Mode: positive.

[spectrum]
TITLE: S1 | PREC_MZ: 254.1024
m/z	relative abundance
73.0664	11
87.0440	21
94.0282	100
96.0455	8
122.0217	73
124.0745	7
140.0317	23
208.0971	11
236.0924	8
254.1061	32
Losses from the precursor: CH2O2 to 208.0971. Peaks explained: 236.0924 C12H14NO4+, 208.0971 C11H14NO3+, 96.0455 C5H6NO+, 94.0282 C5H4NO+, 87.0440 C4H7O2+. Likely formula C12H15NO5 ([M+H]+, ion C12H16NO5+). Confidence 0.83. Elutes at 2.5 min.

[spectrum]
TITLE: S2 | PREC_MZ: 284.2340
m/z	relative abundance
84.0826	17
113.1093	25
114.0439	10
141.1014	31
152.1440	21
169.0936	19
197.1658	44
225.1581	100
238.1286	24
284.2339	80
Low-mass fragments fit 152.1440 C10H18N+. Elutes at 2.5 min.

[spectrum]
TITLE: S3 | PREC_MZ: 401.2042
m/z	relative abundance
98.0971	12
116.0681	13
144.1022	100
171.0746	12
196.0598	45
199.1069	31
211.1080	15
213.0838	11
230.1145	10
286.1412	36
Best ion formula, uncertain: C17H29N4O7+. The call may need more than this one scan. Confidence 0.64. Elutes at 2.5 min.

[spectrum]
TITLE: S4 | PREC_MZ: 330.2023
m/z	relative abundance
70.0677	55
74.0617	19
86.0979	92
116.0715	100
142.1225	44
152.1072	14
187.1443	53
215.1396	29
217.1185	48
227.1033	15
Assigned ions: 227.1033 C10H15N2O4+, 217.1185 C9H17N2O4+, 215.1396 C10H19N2O3+, 187.1443 C9H19N2O2+, 142.1225 C8H16NO+, 116.0715 C5H10NO2+. [M+H]+ of C15H27N3O5; a weak lead is Ile-Thr-Pro, CCC(C)C(N)C(=O)NC(C(=O)N1CCCC1C(=O)O)C(C)O or something close to it. Confidence 0.52. Elutes at 2.5 min.
Candidates for C15H27N3O5 [M+H]+, with the chance of each: 0.25 Ile-Thr-Pro, CCC(C)C(N)C(=O)NC(C(=O)N1CCCC1C(=O)O)C(C)O | 0.13 Leu-Thr-Pro, CC(C)CC(N)C(=O)NC(C(=O)N1CCCC1C(=O)O)C(C)O | 0.62 not listed

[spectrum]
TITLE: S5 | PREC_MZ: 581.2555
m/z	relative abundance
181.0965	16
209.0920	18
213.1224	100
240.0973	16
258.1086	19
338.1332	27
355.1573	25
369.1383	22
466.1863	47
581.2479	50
No annotation. Elutes at 2.5 min.

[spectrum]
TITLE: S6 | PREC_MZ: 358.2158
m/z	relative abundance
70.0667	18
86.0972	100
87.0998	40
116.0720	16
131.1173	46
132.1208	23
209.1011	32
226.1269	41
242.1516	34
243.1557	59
Likely formula C16H28N4O5 ([M+H]+, ion C16H29N4O5+). What was isolated is the M+1 isotope of that ion. Confidence 0.91. Elutes at 2.5 min.

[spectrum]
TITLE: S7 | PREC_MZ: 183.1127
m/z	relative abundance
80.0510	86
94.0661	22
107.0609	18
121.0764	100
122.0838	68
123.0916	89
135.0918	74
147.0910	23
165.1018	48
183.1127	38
Losses from the precursor: H2O to 165.1018, 2 H2O to 147.0910, C2H4O2 to 123.0916. Peaks explained: 135.0918 C8H11N2+, 123.0916 C7H11N2+, 121.0764 C7H9N2+. Likely formula C9H14N2O2 ([M+H]+, ion C9H15N2O2+). Confidence 0.89. Elutes at 2.5 min.
Candidates for C9H14N2O2 [M+H]+, with the chance of each: 0.06 Cc1cnc(C)c(CC(O)CO)n1 (in silico) | 0.04 Cc1cnc(CC(O)CO)c(C)n1 (in silico) | 0.04 3-(5,6-dimethylpyrazin-2-yl)propane-1,2-diol, Cc1ncc(CC(O)CO)nc1C (in silico) | 0.86 not listed

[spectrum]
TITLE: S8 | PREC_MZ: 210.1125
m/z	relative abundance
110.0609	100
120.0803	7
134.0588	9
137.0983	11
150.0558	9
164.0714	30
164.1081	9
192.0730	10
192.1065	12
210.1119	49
Losses from the precursor: C2H6O to 164.0714. Likely formula C11H15NO3 ([M+H]+, ion C11H16NO3+). Confidence 0.85. Elutes at 2.5 min.
Candidates for C11H15NO3 [M+H]+, with the chance of each: 0.14 N-[4-(3-hydroxypropoxy)phenyl]acetamide, CC(=O)Nc1ccc(OCCCO)cc1 | 0.13 p-Lactophenetide, CCOc1ccc(NC(=O)C(C)O)cc1 | 0.04 N-[4-(2-hydroxypropoxy)phenyl]acetamide, CC(=O)Nc1ccc(OCC(C)O)cc1 | 0.69 not listed

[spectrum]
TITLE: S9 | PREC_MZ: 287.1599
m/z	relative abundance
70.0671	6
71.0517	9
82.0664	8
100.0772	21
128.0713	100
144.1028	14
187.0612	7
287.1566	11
Likely formula C13H22N2O5 ([M+H]+, ion C13H23N2O5+). This scan alone may not settle the call. Confidence 0.91. Elutes at 2.5 min.
Candidates for C13H22N2O5 [M+H]+, with the chance of each: 0.11 CCC(C)C(NCC(=O)O)C(=O)N1CCCC1C(=O)O (in silico) | 0.89 not listed

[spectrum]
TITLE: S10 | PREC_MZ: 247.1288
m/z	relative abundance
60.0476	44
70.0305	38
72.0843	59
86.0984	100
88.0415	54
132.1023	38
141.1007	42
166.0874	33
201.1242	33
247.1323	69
Losses from the precursor: CH2O2 to 201.1242. Elutes at 2.5 min.

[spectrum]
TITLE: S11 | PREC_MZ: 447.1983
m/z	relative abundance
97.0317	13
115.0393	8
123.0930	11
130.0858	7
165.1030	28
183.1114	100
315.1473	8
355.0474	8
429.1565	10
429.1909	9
Losses from the precursor: C12H20O10 to 123.0930. Low-mass fragments fit 115.0393 C5H7O3+. Elutes at 2.5 min.

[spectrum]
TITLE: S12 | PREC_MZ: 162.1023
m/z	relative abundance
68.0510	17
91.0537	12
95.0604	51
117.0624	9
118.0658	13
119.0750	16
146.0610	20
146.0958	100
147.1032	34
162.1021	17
The ion is C9H12N3+. Possibly formed in the source. Much of the strong signal is not assigned to this ion. Elutes at 2.6 min.

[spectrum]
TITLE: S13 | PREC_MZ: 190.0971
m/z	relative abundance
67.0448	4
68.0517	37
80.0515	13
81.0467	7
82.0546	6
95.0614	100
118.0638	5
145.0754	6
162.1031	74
Losses from the precursor: CO to 162.1031. Best ion formula, uncertain: C10H12N3O+. The call may need more than this one scan. Confidence 0.75. Elutes at 2.6 min.

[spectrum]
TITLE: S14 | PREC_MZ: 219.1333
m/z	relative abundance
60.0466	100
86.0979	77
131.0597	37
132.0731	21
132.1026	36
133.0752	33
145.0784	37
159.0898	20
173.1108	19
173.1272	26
Assigned ions: 133.0752 C8H9N2+, 132.1026 C6H14NO2+, 131.0597 C8H7N2+. The ion is C9H19N2O4+. Elutes at 2.6 min.

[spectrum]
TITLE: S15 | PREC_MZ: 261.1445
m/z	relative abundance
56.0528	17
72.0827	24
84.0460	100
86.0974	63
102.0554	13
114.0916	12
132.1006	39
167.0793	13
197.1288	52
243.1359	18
Losses from the precursor: H2O to 243.1359, CH2O2 + H2O to 197.1288. Peaks explained: 243.1359 C11H19N2O4+, 197.1288 C10H17N2O2+, 86.0974 C5H12N+. Likely formula C11H20N2O5 ([M+H]+, ion C11H21N2O5+). Confidence 0.95. Elutes at 2.6 min.
Candidates for C11H20N2O5 [M+H]+, with the chance of each: 0.35 Glu-Leu, CC(C)CC(NC(=O)C(N)CCC(=O)O)C(=O)O | 0.65 not listed

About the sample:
Source given for the study: vinegar
Instrument: Agilent 5977B,  TripleTOF5600
Run details: material: commercial vinegar
Dataset: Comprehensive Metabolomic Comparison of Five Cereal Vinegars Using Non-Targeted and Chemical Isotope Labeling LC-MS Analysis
Keywords: GC-MS, LC-MS
